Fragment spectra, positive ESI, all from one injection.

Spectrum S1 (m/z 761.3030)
> 58.0633;2
> 59.9902;2
> 122.8401;3
> 212.1307;3
> 225.1024;6 C14H13N2O+
> 227.1175;4
> 237.1022;3
> 239.1182;7 C15H15N2O+
> 240.1259;7
> 241.1335;12 C15H17N2O+
> 257.1270;4
> 266.9077;3
> 267.1538;3
> 271.1434;6 C16H19N2O2+
> 297.1232;3
> 298.1266;3
> 299.1391;100 C17H19N2O3+
> 322.8658;3
> 475.1719;52 C23H27N2O9+
> 583.2590;3
> 584.2650;6 C35H38NO7+
> 585.2655;6
Call: C39H45N4O12+; most likely C39H44N4O12 as [M+H]+. No structure assigned. Retention time: 6.3 min.
Possible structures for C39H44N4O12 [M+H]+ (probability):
Bilirubin glucuronide, C=CC1=C(C)C(=Cc2[nH]c(Cc3[nH]c(C=C4NC(=O)C(C)=C4C=C)c(C)c3CCC(=O)O)c(CCC(=O)OC3OC(C(=O)O)C(O)C(O)C3O)c2C)NC1=O 0.27
mono(glucosyluronic acid)bilirubin, C=CC1=C(C)C(=Cc2[nH]c(Cc3[nH]c(C=C4NC(=O)C(C)=C4C=C)c(C)c3CCC(=O)OC3OC(C(=O)O)C(O)C(O)C3O)c(CCC(=O)O)c2C)NC1=O 0.24
C=CC1=C(C)C(=Cc2[nH]c(Cc3[nH]c(C=C4NC(=O)C(C)=C4C=C)c(C)c3CCC(=O)OC3C(O)C(O)OC(C(=O)O)C3O)c(CCC(=O)O)c2C)NC1=O 0.06
C=CC1=C(C)C(=Cc2[nH]c(Cc3[nH]c(C=C4NC(=O)C(C)=C4C=C)c(C)c3CCC(=O)O)c(CCC(=O)OC3C(O)C(O)OC(C(=O)O)C3O)c2C)NC1=O 0.06
C=CC1=C(C)C(=Cc2[nH]c(Cc3[nH]c(C=C4NC(=O)C(C)=C4C=C)c(C)c3CCC(=O)O)c(CCC(=O)OC3C(O)OC(C(=O)O)C(O)C3O)c2C)NC1=O 0.04
not listed 0.33

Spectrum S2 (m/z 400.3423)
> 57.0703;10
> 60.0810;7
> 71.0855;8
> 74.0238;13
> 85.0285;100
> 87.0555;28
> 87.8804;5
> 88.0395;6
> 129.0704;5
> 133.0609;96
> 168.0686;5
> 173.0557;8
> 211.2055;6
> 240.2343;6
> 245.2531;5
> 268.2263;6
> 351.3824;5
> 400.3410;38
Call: The ion is C23H46NO4+. Retention time: 7.0 min.

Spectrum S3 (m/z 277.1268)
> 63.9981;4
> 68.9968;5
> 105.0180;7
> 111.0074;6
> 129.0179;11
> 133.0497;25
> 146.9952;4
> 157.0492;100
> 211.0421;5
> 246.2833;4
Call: By mass alone: 133.0497 C5H9O4+, 105.0180 C3H5O4+. Retention time: 8.2 min.

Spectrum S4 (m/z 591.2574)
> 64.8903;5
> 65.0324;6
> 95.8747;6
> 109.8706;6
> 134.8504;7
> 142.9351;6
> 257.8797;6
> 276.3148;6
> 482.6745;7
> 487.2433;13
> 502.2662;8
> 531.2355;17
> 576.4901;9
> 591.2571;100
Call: Tentative composition C32H40NaO9+. Retention time: 8.5 min.

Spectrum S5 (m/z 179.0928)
> 68.0493;15 C4H6N+
> 86.9748;6
> 95.0604;43 C5H7N2+ (loss of C3H4N2O)
> 96.0567;7
> 110.0568;6
> 120.0555;7 C6H6N3+ (loss of C2H5NO)
> 137.0821;100 C6H9N4+ (loss of C2H2O)
> 153.0251;6
> 159.8787;6
> 179.0925;24 C8H11N4O+ (precursor)
Call: C8H11N4O+; most likely C8H10N4O as [M+H]+. No structure assigned. Retention time: 9.4 min.

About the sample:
Organism: Mus musculus
MS platform: Q Exactive
Strain: C57BL/6J
Method: Q Exactive
Material: feces
Dataset: Hyperglycemic Gut Antibiotic Resilience
